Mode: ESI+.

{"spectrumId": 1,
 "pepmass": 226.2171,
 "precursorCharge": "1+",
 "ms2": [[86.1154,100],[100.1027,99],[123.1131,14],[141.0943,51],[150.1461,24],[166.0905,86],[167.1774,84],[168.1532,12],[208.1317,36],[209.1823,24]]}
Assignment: Best ion formula, uncertain: C14H28NO+. This scan alone may not settle the call. Retention time: 1193 s.

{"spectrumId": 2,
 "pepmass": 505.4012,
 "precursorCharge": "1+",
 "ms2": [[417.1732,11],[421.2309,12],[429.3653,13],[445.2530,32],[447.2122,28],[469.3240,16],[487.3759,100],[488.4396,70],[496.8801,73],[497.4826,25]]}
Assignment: Best ion formula, uncertain: C30H53N2O4+. This scan alone may not settle the call. Some main peaks are unassigned, so the spectrum may be mixed. Retention time: 1195 s.

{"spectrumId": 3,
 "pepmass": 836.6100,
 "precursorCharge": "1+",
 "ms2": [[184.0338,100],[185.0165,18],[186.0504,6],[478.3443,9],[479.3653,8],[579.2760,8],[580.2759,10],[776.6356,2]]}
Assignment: Best ion formula, uncertain: C48H85NO8P+. What was isolated is the M+2 isotope of that ion. Retention time: 1201 s.

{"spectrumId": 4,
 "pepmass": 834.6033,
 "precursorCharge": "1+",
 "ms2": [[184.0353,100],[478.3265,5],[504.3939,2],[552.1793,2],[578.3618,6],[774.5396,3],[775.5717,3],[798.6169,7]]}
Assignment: Best ion formula, uncertain: C48H85NO8P+. Retention time: 1207 s.

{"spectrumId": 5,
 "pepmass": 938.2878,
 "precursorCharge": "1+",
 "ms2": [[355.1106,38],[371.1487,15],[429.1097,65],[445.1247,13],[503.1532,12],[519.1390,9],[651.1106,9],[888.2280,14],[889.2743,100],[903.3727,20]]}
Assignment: Reads as siloxane background ion. This scan alone may not settle the call. Retention time: 1213 s.

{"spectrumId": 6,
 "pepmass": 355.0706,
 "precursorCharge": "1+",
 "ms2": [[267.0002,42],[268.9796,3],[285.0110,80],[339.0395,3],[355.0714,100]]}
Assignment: Reads as siloxane background ion. Retention time: 1217 s.

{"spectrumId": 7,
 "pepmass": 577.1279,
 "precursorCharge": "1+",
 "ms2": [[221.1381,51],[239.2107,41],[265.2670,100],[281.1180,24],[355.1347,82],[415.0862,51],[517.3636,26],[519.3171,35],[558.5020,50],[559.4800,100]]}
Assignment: Reads as siloxane background ion. This scan alone may not settle the call. Retention time: 1220 s.

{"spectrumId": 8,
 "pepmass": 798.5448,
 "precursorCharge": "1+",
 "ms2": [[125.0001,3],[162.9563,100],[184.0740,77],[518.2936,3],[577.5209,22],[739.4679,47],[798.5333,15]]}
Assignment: Fragment formulas: 739.4679 C39H73KO8P+, 577.5209 C37H69O4+, 162.9563 C2H5KO4P+. Ion C42H82KNO8P+, likely [M+K]+ of C42H82NO8P; structure open. Likely class: Glycerophospholipids. Retention time: 1220 s.

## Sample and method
Acquired on: LTQ Velos ETD
Run type: pooled QC
Method: LC-MS/MS lipidomics, positive mode
Study: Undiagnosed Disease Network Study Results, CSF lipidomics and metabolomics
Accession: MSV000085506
